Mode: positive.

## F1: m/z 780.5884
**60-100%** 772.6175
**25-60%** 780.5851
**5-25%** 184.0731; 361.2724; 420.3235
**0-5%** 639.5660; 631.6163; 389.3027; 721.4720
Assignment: Ion formula C45H83NO7P+; adduct and structure open. Some main peaks are unassigned, so the spectrum may be mixed. Retention 475 s.

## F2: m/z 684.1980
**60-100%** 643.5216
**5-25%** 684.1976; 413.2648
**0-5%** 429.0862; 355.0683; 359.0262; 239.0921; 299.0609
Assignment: Reads as siloxane background ion. Confidence 0.95. Retention 489 s.

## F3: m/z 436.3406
**60-100%** 149.0228 [C8H5O3+]; 436.3399 [precursor]
**25-60%** 391.2834 [C24H39O4+]; 167.0330 [C8H7O4+]
**5-25%** 279.1600 [C16H23O4+]
**0-5%** 57.0724; 113.1318; 279.1491; 191.0700; 80.9618
Assignment: C26H46NO4+; most likely C26H42O4 as [M+NH4]+. No structure assigned. Class: Benzene and substituted derivatives. This scan alone may not settle the call. Confidence 0.88. Retention 501 s.

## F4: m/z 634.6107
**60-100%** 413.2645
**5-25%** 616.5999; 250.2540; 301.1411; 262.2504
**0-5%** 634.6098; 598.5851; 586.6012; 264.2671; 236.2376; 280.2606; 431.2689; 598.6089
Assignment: Ion formula C41H80NO3+; adduct and structure open. This scan alone may not settle the call. Some main peaks are unassigned, so the spectrum may be mixed. Retention 499 s.

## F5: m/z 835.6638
**60-100%** 835.6640 [precursor]
**25-60%** 813.6824
**5-25%** 776.5918 [C44H84NNaO6P+]; 184.0741; 652.5975
**0-5%** 795.6724; 832.9919
Assignment: Ion formula C47H93N2NaO6P+; adduct and structure open. Confidence 0.96. Retention 476 s.

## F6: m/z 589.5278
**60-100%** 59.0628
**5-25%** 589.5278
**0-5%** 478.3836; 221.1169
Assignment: Ion formula C37H69N2O3+; adduct and structure open. Another ion of the same compound would help confirm this. Some main peaks are unassigned, so the spectrum may be mixed. Retention 493 s.

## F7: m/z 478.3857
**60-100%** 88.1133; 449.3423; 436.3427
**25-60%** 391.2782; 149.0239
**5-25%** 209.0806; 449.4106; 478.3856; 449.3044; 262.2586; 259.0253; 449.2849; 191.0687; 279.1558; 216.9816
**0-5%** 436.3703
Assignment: Best ion formula, uncertain: C29H52NO4+. This scan alone may not settle the call. Retention 474 s.

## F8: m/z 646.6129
**60-100%** 628.6003 [C42H78NO2+]; 475.4135 [C31H55O3+]; 419.3506 [C27H47O3+]
**25-60%** 548.5027 [C35H66NO3+]; 603.5350; 646.6117 [precursor]; 262.2524 [C18H32N+]; 264.2675 [C18H34N+]
**5-25%** 610.5930 [C42H76NO+]; 531.4758 [C35H63O3+]
**0-5%** 280.2647; 598.5911; 282.2761; 252.2660; 250.2518; 149.0602; 205.1213; 603.5933; 369.3477; 219.1716; 479.4088; 391.2825; 603.4459; 163.1113; 436.3394; 265.2540
Assignment: Best ion formula, uncertain: C42H80NO3+. Confidence 0.88. Retention 491 s.

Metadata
Species: Homo sapiens
Material: plasma
Title: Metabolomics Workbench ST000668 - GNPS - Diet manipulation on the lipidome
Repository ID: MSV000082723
